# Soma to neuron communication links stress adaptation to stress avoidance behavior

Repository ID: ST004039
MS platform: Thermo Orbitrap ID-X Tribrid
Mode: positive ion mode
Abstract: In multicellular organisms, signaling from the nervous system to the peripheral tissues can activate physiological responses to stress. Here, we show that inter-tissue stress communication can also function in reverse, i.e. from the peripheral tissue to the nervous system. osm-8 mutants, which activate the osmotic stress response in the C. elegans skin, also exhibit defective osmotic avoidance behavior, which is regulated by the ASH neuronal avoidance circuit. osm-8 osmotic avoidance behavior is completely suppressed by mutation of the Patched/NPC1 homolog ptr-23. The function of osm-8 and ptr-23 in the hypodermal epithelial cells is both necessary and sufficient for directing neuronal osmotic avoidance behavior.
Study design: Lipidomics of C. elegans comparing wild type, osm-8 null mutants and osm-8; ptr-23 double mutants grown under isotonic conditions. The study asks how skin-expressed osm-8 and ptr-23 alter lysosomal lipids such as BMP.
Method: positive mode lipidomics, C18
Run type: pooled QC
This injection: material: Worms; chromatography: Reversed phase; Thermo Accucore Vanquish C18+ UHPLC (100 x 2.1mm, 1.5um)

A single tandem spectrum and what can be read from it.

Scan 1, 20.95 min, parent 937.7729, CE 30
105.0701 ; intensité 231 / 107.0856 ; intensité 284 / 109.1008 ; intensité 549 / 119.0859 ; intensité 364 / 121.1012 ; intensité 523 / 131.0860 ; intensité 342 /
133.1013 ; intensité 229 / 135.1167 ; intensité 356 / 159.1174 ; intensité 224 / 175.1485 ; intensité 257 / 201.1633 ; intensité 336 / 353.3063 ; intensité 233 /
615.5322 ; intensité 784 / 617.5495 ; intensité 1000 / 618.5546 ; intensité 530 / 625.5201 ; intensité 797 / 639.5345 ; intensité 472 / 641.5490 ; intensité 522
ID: Small ions: 135.1167 C10H15+, 133.1013 C10H13+, 121.1012 C9H13+, 109.1008 C8H13+, 107.0856 C8H11+, 105.0701 C8H9+.
